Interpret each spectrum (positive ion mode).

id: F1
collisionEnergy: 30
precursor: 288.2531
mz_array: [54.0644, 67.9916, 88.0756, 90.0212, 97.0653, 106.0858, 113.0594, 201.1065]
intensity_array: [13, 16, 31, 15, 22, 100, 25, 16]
assignment: [null, null, "C4H10NO+", null, "C6H9O+", "C4H12NO2+", "C6H9O2+", null]
Result: [M+H]+ of C16H33NO3; a weak lead is Lauryl diethanolamide, CCCCCCCCCCCC(=O)N(CCO)CCO or something close to it. The spectrum may be mixed. Elutes at 1.6 min.
Structure candidates for C16H33NO3 [M+H]+, most likely first: 0.56 Lauryl diethanolamide, CCCCCCCCCCCC(=O)N(CCO)CCO | 0.44 something else

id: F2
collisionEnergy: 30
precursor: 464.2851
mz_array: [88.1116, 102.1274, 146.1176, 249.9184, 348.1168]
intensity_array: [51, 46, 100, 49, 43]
assignment: ["C5H14N+", "C6H16N+", "C7H16NO2+", null, null]
Result: Tentative composition C22H42NO9+. This ion alone may not settle the call. The spectrum may be mixed. Elutes at 1.6 min.

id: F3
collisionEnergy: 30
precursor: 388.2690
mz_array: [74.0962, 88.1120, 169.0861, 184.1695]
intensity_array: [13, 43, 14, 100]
assignment: ["C4H12N+", "C5H14N+", "C9H13O3+", "C11H22NO+"]
Result: Tentative composition C20H38NO6+. The spectrum may be mixed. Elutes at 1.6 min.

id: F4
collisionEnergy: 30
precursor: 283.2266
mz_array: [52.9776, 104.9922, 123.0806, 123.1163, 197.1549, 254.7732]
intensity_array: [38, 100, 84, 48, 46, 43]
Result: Tentative composition C17H31O3+. This scan alone may not settle the call. Some main peaks are unassigned, so the spectrum may be mixed. The spectrum may be mixed. Elutes at 1.6 min.

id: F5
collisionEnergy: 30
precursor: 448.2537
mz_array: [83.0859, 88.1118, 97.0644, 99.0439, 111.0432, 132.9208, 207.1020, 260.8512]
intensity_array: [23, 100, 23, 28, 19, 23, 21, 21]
assignment: ["C6H11+", "C5H14N+", "C6H9O+", "C5H7O2+", "C6H7O2+", null, "C12H15O3+", null]
Result: Tentative composition C21H38NO9+. This ion alone may not settle the call. The spectrum may be mixed. Elutes at 1.6 min.

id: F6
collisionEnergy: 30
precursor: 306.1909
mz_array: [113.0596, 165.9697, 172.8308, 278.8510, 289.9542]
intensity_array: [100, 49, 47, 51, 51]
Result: The ion is C14H28NO6+. This scan alone may not settle the call. Some main peaks are unassigned, so the spectrum may be mixed. Elutes at 1.6 min.

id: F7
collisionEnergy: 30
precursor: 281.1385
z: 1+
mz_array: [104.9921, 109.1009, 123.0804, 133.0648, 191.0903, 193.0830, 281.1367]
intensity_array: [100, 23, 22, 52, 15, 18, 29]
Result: Tentative composition C15H21O5+. This scan alone may not settle the call. The spectrum may be mixed. Elutes at 1.6 min.

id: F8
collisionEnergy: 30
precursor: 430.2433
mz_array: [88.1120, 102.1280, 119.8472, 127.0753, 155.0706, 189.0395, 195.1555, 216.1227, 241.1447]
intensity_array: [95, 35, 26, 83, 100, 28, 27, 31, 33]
assignment: [null, null, null, "C7H11O2+", "C8H11O3+", "C7H9O6+", null, "C10H18NO4+", null]
Result: Tentative composition C21H36NO8+. The spectrum may be mixed. Elutes at 1.6 min.

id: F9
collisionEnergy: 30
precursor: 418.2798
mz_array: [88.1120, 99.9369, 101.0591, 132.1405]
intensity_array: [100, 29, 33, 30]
assignment: ["C5H14N+", null, "C5H9O2+", null]
Result: The ion is C21H40NO7+. This scan alone may not settle the call. The spectrum may be mixed. Elutes at 1.6 min.

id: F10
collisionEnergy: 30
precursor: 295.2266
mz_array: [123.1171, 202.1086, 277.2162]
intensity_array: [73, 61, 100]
assignment: ["C9H15+", null, "C18H29O2+ (H2O lost)"]
Result: The ion is C18H31O3+. The spectrum may be mixed. Elutes at 1.6 min.

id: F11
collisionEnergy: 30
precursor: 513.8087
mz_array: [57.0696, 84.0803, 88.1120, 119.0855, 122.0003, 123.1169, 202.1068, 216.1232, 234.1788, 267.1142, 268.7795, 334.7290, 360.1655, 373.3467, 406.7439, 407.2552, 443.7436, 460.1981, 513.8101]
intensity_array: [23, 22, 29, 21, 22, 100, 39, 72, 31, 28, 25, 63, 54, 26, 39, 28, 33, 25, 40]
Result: Small ions: 123.1169 C9H15+, 119.0855 C9H11+, 88.1120 C5H14N+, 84.0803 C5H10N+, 57.0696 C4H9+. Possible markers: 84.0803 (lysine or pipecolate immonium). The spectrum may be mixed. Elutes at 1.6 min.

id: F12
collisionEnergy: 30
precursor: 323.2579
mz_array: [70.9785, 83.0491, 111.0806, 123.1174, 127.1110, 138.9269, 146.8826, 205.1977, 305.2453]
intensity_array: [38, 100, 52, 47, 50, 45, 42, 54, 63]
assignment: [null, "C5H7O+", "C7H11O+", "C9H15+", "C8H15O+", null, null, null, null]
Result: Tentative composition C20H35O3+. This scan alone may not settle the call. Elutes at 1.5 min.

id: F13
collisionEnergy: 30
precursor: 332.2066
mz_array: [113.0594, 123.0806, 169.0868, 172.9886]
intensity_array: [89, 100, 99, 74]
assignment: ["C6H9O2+", "C8H11O+", null, null]
Result: Tentative composition C16H30NO6+. This scan alone may not settle the call. Elutes at 1.5 min.

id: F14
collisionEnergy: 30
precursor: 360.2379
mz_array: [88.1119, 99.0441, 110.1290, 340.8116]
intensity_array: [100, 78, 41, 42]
assignment: ["C5H14N+", "C5H7O2+", null, null]
Result: Tentative composition C18H34NO6+. The spectrum may be mixed. Elutes at 1.5 min.

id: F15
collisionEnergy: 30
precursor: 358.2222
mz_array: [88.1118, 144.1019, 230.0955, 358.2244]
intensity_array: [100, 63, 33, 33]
assignment: ["C5H14N+", "C7H14NO2+", null, "precursor"]
Result: Tentative composition C18H32NO6+. This scan alone may not settle the call. The spectrum may be mixed. Elutes at 1.6 min.

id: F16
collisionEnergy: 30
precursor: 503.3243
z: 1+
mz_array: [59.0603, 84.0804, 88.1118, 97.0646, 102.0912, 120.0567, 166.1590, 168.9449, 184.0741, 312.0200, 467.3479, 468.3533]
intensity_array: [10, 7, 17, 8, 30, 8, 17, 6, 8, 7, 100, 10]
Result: Ranked ion formulas (unconfirmed): C26H48ClN2O5+ (score 0.09, explains 76%). Losses from the precursor: HCl to 467.3479. Small ions: 166.1590 C11H20N+, 102.0912 C5H12NO+, 97.0646 C6H9O+, 88.1118 C5H14N+, 84.0804 C5H10N+, 59.0603 C2H7N2+. Elutes at 1.6 min.

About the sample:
Species: Caenorhabditis elegans
Mass spectrometer: Thermo Orbitrap ID-X Tribrid
Study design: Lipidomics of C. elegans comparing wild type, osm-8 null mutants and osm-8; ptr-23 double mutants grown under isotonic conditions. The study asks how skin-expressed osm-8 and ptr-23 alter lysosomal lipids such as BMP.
This injection: time: day 1 adult; material: whole worms (day 1 adults); genotype: wild type; method: positive mode lipidomics, C18; medium: NGM plates with OP50, 51 mM NaCl
Project: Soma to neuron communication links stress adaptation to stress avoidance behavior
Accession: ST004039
